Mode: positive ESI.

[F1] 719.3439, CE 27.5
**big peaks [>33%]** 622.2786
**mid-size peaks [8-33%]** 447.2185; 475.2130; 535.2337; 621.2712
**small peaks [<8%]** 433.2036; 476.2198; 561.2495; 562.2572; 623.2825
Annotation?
Unassigned.

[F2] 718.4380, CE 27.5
**big peaks [>33%]** 67.0551 [C5H7+]; 81.0706 [C6H9+]; 109.1016 [C8H13+]; 229.1436 [C12H21O4+]; 423.2744 [C24H39O6+]
**mid-size peaks [8-33%]** 55.0551 [C4H7+]; 69.0707 [C5H9+]; 79.0550 [C6H7+]; 83.0861 [C6H11+]; 91.0548 [C7H7+]; 93.0705 [C7H9+]; 95.0862 [C7H11+]; 105.0704 [C8H9+]; 107.0860 [C8H11+]; 119.0857 [C9H11+]; 133.1014 [C10H13+]; 173.1174 [C9H17O3+]; 227.1275 [C12H19O4+]; 275.2010 [C18H27O2+]; 349.2376 [C21H33O4+]; 409.2586 [C23H37O6+]; 503.3368
Identity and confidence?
Ion C36H64NO13+, likely [M+NH4]+ of C36H60O13; structure open. (p = 0.77).

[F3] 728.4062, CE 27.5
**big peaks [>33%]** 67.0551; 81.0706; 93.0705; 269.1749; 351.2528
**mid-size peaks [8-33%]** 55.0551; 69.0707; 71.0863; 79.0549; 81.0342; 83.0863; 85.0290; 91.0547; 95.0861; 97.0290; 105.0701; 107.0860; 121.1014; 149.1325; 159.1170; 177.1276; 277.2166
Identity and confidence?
Low-mass fragments fit 159.1170 C12H15+, 149.1325 C11H17+, 121.1014 C9H13+, 107.0860 C8H11+, 105.0701 C8H9+, 97.0290 C5H5O2+, 95.0861 C7H11+, 93.0705 C7H9+, 91.0547 C7H7+, 85.0290 C4H5O2+.

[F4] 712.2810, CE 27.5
**big peaks [>33%]** 97.0290 [C5H5O2+]
**mid-size peaks [8-33%]** 106.0293; 124.0396; 209.1537 [C13H21O2+]; 220.0606 [C11H10NO4+]; 238.0711 [C11H12NO5+]; 486.1245 [C20H24NO13+]
**small peaks [<8%]** 95.0498 [C6H7O+]
What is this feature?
Ion formula probably C33H46NO16+. (p = 0.82).

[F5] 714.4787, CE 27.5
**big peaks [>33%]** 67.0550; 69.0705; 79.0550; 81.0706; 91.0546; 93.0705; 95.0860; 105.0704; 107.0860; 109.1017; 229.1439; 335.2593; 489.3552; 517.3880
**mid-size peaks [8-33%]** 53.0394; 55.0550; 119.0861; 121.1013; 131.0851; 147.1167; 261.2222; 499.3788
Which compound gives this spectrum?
Low-mass fragments fit 121.1013 C9H13+, 119.0861 C9H11+, 109.1017 C8H13+, 107.0860 C8H11+, 105.0704 C8H9+, 95.0860 C7H11+, 93.0705 C7H9+, 91.0546 C7H7+, 81.0706 C6H9+, 69.0705 C5H9+.

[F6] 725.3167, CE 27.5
**big peaks [>33%]** 303.0500 [C15H11O7+]
**small peaks [<8%]** 67.0551 [C5H7+]; 81.0342 [C5H5O+]; 81.0706 [C6H9+]; 93.0705 [C7H9+]; 229.0497 [C13H9O4+]
What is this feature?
[M+H]+ of C39H48O13; probably CCC=CCC=CCC=CCCCCCCCC(=O)OCC1OC(Oc2c(-c3ccc(O)c(O)c3)oc3cc(O)cc(O)c3c2=O)C(O)C(O)C1O or a near isomer. (p = 0.74).
Chance of each structure for C39H48O13 [M+H]+: CCC=CCC=CCC=CCCCCCCCC(=O)OCC1OC(Oc2c(-c3ccc(O)c(O)c3)oc3cc(O)cc(O)c3c2=O)C(O)C(O)C1O (0.74) | something else (0.26)

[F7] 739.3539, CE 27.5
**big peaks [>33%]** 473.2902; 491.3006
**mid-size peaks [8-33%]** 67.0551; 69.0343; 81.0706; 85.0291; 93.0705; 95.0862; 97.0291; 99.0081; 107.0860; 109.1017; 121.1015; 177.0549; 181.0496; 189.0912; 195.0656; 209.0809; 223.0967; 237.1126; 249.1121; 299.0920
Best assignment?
Ranked ion formulas (unconfirmed): C37H55O15+, score 0.66. If right, neutral C37H54O15, [M+H]+. Under C37H55O15+: main product ions: 491.3006 C28H43O7+, 473.2902 C28H41O6+, 299.0920 C17H15O5+, 249.1121 C14H17O4+, 237.1126 C13H17O4+, 223.0967 C12H15O4+, 209.0809 C11H13O4+, 195.0656 C10H11O4+, 189.0912 C12H13O2+, 181.0496 C9H9O4+, 177.0549 C10H9O3+, 121.1015 C9H13+, 109.1017 C8H13+, 107.0860 C8H11+, 99.0081 C4H3O3+, 97.0291 C5H5O2+, 95.0862 C7H11+, 93.0705 C7H9+, 85.0291 C4H5O2+, 81.0706 C6H9+, 69.0343 C4H5O+, 67.0551 C5H7+.

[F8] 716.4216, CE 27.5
**big peaks [>33%]** 67.0551 [C5H7+]; 81.0706 [C6H9+]; 109.1017 [C8H13+]; 229.1436 [C12H21O4+]; 291.1956 [C18H27O3+]; 365.2326 [C21H33O5+]; 519.3318 [C30H47O7+]
**mid-size peaks [8-33%]** 55.0552 [C4H7+]; 57.0344 [C3H5O+]; 69.0707 [C5H9+]; 79.0550 [C6H7+]; 83.0863 [C6H11+]; 91.0550 [C7H7+]; 93.0705 [C7H9+]; 95.0862 [C7H11+]; 97.0290 [C5H5O2+]; 105.0704 [C8H9+]; 107.0862 [C8H11+]; 119.0859 [C9H11+]; 173.1178 [C9H17O3+]; 223.1325 [C13H19O3+]; 273.1851 [C18H25O2+]
Annotation?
Ion formula probably C36H62NO13+. (p = 0.63).

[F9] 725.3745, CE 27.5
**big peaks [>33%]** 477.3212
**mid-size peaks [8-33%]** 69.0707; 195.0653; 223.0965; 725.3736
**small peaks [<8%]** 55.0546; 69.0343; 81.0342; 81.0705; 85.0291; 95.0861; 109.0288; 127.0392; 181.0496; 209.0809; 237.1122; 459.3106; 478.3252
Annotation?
Ranked ion formulas (unconfirmed): C37H57O14+, score 0.59. If right, neutral C37H56O14, [M+H]+. Under C37H57O14+: peaks explained: 477.3212 C28H45O6+, 459.3106 C28H43O5+, 237.1122 C13H17O4+, 223.0965 C12H15O4+, 209.0809 C11H13O4+, 195.0653 C10H11O4+, 181.0496 C9H9O4+, 127.0392 C6H7O3+, 109.0288 C6H5O2+, 95.0861 C7H11+, 85.0291 C4H5O2+, 81.0705 C6H9+, 81.0342 C5H5O+, 69.0707 C5H9+, 69.0343 C4H5O+, 55.0546 C4H7+.

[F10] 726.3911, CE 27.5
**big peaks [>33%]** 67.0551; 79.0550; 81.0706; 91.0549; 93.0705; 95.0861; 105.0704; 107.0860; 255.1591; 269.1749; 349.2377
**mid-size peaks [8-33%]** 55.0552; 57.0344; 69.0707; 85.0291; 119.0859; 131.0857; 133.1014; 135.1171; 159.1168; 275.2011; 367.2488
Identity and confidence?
Low-mass fragments fit 159.1168 C12H15+, 135.1171 C10H15+, 133.1014 C10H13+, 131.0857 C10H11+, 119.0859 C9H11+, 107.0860 C8H11+, 105.0704 C8H9+, 95.0861 C7H11+, 93.0705 C7H9+, 91.0549 C7H7+.

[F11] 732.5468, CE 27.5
**big peaks [>33%]** 57.0708 [C4H9+]; 71.0864 [C5H11+]; 85.1019 [C6H13+]; 89.0604 [C4H9O2+]; 133.0861 [C6H13O3+]
**mid-size peaks [8-33%]** 59.0501 [C3H7O+]; 87.0447 [C4H7O2+]; 177.1123 [C8H17O4+]
**small peaks [<8%]** 99.1173 [C7H15+]; 103.0758 [C5H11O2+]; 131.0705 [C6H11O3+]; 175.0967 [C8H15O4+]; 221.1376; 503.3070 [C22H47O12+]
Annotation?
Ion C36H78NO13+, likely [M+NH4]+ of C36H74O13; structure open. (p = 0.89).
Chance of each structure for C36H74O13 [M+NH4]+: CCCCCCCCCCCCOCCOCCOCCOCCOCCOCCOCCOCCOCCOCCOCCOCCO (0.46) | something else (0.54)

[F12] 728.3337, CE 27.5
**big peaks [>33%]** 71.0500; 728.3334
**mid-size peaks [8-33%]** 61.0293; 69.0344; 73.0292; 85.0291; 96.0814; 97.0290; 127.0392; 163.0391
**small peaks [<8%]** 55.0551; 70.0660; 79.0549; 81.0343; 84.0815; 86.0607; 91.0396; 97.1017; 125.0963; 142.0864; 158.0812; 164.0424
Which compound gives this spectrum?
Low-mass fragments fit 158.0812 C7H12NO3+, 142.0864 C7H12NO2+, 127.0392 C6H7O3+, 125.0963 C8H13O+, 97.1017 C7H13+, 97.0290 C5H5O2+, 96.0814 C6H10N+, 91.0396 C3H7O3+, 86.0607 C4H8NO+, 85.0291 C4H5O2+, 84.0815 C5H10N+.

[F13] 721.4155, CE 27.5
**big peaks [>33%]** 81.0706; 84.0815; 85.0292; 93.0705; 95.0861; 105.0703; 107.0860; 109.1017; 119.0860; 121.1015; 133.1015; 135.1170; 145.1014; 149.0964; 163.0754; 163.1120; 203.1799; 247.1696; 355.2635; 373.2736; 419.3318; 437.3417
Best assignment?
Low-mass fragments fit 163.1120 C11H15O+, 149.0964 C10H13O+, 145.1014 C11H13+, 135.1170 C10H15+, 133.1015 C10H13+, 121.1015 C9H13+, 119.0860 C9H11+, 109.1017 C8H13+, 107.0860 C8H11+, 105.0703 C8H9+, 95.0861 C7H11+, 93.0705 C7H9+, 84.0815 C5H10N+.

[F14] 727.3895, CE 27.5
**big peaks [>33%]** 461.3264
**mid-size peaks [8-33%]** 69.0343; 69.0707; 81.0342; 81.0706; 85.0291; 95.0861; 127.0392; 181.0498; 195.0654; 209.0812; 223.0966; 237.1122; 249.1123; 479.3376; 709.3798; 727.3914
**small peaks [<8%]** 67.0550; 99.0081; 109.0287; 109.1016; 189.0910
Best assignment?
Ranked ion formulas (unconfirmed): C37H59O14+, score 0.76. If right, neutral C37H58O14, [M+H]+. Under C37H59O14+: fragment formulas: 709.3798 C37H57O13+, 479.3376 C28H47O6+, 461.3264 C28H45O5+, 249.1123 C14H17O4+, 237.1122 C13H17O4+, 223.0966 C12H15O4+, 209.0812 C11H13O4+, 195.0654 C10H11O4+, 189.0910 C12H13O2+, 181.0498 C9H9O4+, 127.0392 C6H7O3+, 109.1016 C8H13+, 109.0287 C6H5O2+, 99.0081 C4H3O3+, 95.0861 C7H11+, 85.0291 C4H5O2+, 81.0706 C6H9+, 81.0342 C5H5O+, 69.0707 C5H9+, 69.0343 C4H5O+, 67.0550 C5H7+.

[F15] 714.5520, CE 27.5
**big peaks [>33%]** 262.2534 [C18H32N+]
**mid-size peaks [8-33%]** 67.0552 [C5H7+]; 69.0707 [C5H9+]; 79.0550 [C6H7+]; 81.0708 [C6H9+]; 91.0549 [C7H7+]; 93.0705 [C7H9+]; 94.0658 [C6H8N+]; 95.0738; 95.0862 [C7H11+]; 516.4783 [C34H62NO2+]; 534.4886 [C34H64NO3+]
**small peaks [<8%]** 55.0552 [C4H7+]; 82.0659 [C5H8N+]; 96.0814 [C6H10N+]; 105.0704 [C8H9+]; 119.0859 [C9H11+]; 121.1015 [C9H13+]; 250.2535 [C17H32N+]; 280.2643 [C18H34NO+]; 504.4776 [C33H62NO2+]; 518.4938 [C34H64NO2+]
Annotation?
A weak lead: HexCer 34:2;O3, C40H75NO9, [M+H]+. (p = 0.61).

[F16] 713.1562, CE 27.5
**big peaks [>33%]** 303.0500 [C15H11O7+]
**mid-size peaks [8-33%]** 85.0291 [C4H5O2+]; 465.1032 [C21H21O12+]
**small peaks [<8%]** 69.0343 [C4H5O+]; 81.0343 [C5H5O+]; 87.0083 [C3H3O3+]; 109.0289 [C6H5O2+]; 127.0392 [C6H7O3+]
Best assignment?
[M+H]+ of C30H32O20; a weak lead is O=C(O)CC(=O)OCC1OC(Oc2c(-c3ccc(OC4OC(CO)C(O)C(O)C4O)c(O)c3)oc3cc(O)cc(O)c3c2=O)C(O)C(O)C1O or something close to it. (p = 0.52).
Chance of each structure for C30H32O20 [M+H]+: O=C(O)CC(=O)OCC1OC(Oc2c(-c3ccc(OC4OC(CO)C(O)C(O)C4O)c(O)c3)oc3cc(O)cc(O)c3c2=O)C(O)C(O)C1O (0.12) | something else (0.88)

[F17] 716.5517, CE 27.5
**big peaks [>33%]** 57.0708 [C4H9+]; 71.0864 [C5H11+]; 85.1019 [C6H13+]; 89.0603 [C4H9O2+]; 133.0861 [C6H13O3+]
**mid-size peaks [8-33%]** 59.0501 [C3H7O+]; 99.1173 [C7H15+]; 117.0914 [C6H13O2+]; 155.1795 [C11H23+]; 177.1123 [C8H17O4+]; 213.2216 [C14H29O+]; 271.2632 [C17H35O2+]; 371.2282 [C16H35O9+]
**small peaks [<8%]** 87.0447 [C4H7O2+]; 113.1330 [C8H17+]
What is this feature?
Ion C36H78NO12+, likely [M+NH4]+ of C36H74O12; structure open. (p = 0.83).
Chance of each structure for C36H74O12 [M+NH4]+: CCCCCCCCCCOCC(C)OCC(C)OCC(C)OCC(C)OCCOCCOCCOCCOCCOCCOCCO (in silico) (0.16) | something else (0.84)

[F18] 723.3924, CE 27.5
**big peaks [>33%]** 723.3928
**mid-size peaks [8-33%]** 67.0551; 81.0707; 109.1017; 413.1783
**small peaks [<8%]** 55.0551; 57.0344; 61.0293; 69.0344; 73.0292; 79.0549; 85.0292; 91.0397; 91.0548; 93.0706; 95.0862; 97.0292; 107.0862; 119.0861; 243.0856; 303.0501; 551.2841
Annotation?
Low-mass fragments fit 119.0861 C9H11+, 109.1017 C8H13+, 107.0862 C8H11+, 95.0862 C7H11+, 91.0548 C7H7+, 79.0549 C6H7+.

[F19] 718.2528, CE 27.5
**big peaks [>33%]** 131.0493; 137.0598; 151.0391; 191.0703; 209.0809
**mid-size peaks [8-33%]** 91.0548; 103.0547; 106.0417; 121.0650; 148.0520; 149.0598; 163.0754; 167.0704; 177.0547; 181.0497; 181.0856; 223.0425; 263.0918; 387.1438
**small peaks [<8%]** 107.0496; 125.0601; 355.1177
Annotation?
Ranked ion formulas (unconfirmed): C29H45NNaO18+, score 0.52. If right, neutral C29H45NO18, [M+Na]+. Under C29H45NNaO18+: fragment formulas: 387.1438 C21H23O7+, 355.1177 C20H19O6+, 263.0918 C14H15O5+, 223.0425 C5H12NaO8+, 209.0809 C11H13O4+, 191.0703 C11H11O3+, 181.0856 C10H13O3+, 181.0497 C9H9O4+, 177.0547 C10H9O3+, 167.0704 C9H11O3+, 163.0754 C10H11O2+, 151.0391 C8H7O3+, 149.0598 C9H9O2+, 137.0598 C8H9O2+, 131.0493 C9H7O+, 125.0601 C7H9O2+, 121.0650 C8H9O+, 107.0496 C7H7O+, 103.0547 C8H7+, 91.0548 C7H7+.

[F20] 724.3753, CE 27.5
**big peaks [>33%]** 291.1956 [C18H27O3+]; 365.2324 [C21H33O5+]
**mid-size peaks [8-33%]** 55.0552 [C4H7+]; 67.0551 [C5H7+]; 69.0708 [C5H9+]; 79.0550 [C6H7+]; 81.0342 [C5H5O+]; 81.0706 [C6H9+]; 91.0548 [C7H7+]; 93.0705 [C7H9+]; 95.0861 [C7H11+]; 97.0290 [C5H5O2+]; 97.1018 [C7H13+]; 105.0704 [C8H9+]; 107.0860 [C8H11+]; 109.1016 [C8H13+]; 119.0858 [C9H11+]; 125.0964 [C8H13O+]; 223.1329 [C13H19O3+]; 267.1594 [C15H23O4+]; 273.1850 [C18H25O2+]; 285.1697 [C15H25O5+]
What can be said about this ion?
Ion C33H58NO16+, likely [M+NH4]+ of C33H54O16; structure open. (p = 0.77).

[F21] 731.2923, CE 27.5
**big peaks [>33%]** 148.0758 [C9H10NO+]; 251.1182 [C16H15N2O+]; 309.1235 [C18H17N2O3+]; 311.1391 [C18H19N2O3+]; 327.1342 [C18H19N2O4+]; 369.1448 [C20H21N2O5+]; 371.1604 [C20H23N2O5+]; 460.1870 [C26H26N3O5+]; 480.2136 [C26H30N3O6+]; 492.2131 [C27H30N3O6+]; 578.2137 [C30H32N3O9+]
**mid-size peaks [8-33%]** 120.0812 [C8H10N+]; 225.1025 [C14H13N2O+]; 239.1182 [C15H15N2O+]; 263.1182 [C17H15N2O+]; 265.1338 [C17H17N2O+]; 281.1284 [C17H17N2O2+]; 299.1393 [C17H19N2O3+]; 337.1182; 339.1345 [C19H19N2O4+]; 432.1924 [C25H26N3O4+]; 448.1875 [C25H26N3O5+]
Which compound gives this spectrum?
Ion formula probably C38H43N4O11+. (p = 0.56).

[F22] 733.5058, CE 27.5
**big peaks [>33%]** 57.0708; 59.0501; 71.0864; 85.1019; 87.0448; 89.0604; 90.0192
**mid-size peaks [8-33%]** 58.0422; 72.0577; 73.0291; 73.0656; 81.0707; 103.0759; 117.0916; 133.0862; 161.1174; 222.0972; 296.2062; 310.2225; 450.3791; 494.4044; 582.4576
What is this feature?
Low-mass fragments fit 161.1174 C8H17O3+, 133.0862 C6H13O3+, 117.0916 C6H13O2+, 103.0759 C5H11O2+, 89.0604 C4H9O2+.

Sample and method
Study organism: Pterocarpus macrocarpus
Mass spectrometer: Q Exactive
Dataset: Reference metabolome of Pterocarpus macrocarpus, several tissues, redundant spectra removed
